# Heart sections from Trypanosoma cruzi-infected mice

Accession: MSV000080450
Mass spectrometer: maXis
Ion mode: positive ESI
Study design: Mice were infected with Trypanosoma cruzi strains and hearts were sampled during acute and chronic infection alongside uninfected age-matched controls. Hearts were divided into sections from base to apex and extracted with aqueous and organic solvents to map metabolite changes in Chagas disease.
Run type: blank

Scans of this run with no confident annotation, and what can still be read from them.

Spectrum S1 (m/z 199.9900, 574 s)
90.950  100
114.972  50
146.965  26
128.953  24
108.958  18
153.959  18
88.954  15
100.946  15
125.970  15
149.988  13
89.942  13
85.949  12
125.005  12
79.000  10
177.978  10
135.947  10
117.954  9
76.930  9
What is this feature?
Likely inorganic or metal-containing ion. A better scan would help confirm this.

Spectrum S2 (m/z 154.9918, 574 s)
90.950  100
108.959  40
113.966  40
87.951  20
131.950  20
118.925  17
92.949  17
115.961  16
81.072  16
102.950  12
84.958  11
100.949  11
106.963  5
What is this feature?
Likely inorganic or metal-containing ion. A better scan would help confirm this.

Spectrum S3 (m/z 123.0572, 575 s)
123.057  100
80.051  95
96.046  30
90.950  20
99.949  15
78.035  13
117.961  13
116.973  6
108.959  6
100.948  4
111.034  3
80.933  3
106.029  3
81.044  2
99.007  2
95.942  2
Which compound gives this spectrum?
Neutral losses: HCN to 96.046, HNCO to 80.051, CH3NO to 78.035.

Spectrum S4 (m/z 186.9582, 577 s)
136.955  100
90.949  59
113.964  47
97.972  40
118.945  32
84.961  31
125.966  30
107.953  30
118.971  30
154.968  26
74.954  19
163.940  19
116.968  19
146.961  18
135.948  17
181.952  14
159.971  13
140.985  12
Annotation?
Likely inorganic or metal-containing ion.

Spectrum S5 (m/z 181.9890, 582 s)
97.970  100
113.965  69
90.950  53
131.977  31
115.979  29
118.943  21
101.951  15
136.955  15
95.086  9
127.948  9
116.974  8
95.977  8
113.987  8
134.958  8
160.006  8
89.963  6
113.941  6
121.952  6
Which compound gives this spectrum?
Likely inorganic or metal-containing ion.

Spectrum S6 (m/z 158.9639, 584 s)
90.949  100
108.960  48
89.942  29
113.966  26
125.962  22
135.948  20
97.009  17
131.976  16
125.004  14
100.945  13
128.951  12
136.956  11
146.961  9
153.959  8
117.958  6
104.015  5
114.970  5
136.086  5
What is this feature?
Likely inorganic or metal-containing ion.

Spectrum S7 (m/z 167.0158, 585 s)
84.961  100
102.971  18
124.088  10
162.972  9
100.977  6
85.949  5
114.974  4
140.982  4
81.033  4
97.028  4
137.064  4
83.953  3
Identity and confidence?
Likely inorganic or metal-containing ion.

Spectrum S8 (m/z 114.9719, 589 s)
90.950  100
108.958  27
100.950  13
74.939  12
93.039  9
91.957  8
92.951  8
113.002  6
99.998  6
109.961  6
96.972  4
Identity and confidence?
Likely inorganic or metal-containing ion.

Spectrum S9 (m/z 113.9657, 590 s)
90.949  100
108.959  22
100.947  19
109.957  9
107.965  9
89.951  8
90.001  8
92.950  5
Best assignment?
Likely iron adduct ion: FeC2H4NO+.

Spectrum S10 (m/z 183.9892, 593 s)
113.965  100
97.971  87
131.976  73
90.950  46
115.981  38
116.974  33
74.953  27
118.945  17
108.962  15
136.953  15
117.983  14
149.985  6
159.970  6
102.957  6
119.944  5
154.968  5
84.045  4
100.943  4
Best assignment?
Likely inorganic or metal-containing ion.

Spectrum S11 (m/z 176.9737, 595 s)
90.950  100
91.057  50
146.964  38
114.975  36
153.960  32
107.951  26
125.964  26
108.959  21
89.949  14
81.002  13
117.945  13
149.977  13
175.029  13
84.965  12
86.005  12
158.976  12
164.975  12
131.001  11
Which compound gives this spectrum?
Likely inorganic or metal-containing ion. A better scan would help confirm this.

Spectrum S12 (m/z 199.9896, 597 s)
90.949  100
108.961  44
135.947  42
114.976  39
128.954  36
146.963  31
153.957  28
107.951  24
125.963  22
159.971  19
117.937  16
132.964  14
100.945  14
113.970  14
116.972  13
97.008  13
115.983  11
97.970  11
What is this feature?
Likely inorganic or metal-containing ion.

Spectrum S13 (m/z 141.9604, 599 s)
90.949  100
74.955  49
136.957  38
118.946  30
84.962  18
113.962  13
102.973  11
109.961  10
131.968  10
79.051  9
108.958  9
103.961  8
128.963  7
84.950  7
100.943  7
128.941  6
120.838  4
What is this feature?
Likely inorganic or metal-containing ion.

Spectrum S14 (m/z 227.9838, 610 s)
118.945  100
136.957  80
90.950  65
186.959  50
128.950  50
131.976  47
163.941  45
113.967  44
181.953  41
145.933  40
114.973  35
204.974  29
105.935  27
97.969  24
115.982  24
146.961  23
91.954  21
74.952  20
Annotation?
Likely inorganic or metal-containing ion. A better scan would help confirm this.

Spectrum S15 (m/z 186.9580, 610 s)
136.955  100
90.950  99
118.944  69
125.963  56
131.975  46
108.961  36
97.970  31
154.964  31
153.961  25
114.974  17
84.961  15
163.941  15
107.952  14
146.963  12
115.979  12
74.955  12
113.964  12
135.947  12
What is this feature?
Likely inorganic or metal-containing ion. A better scan would help confirm this.
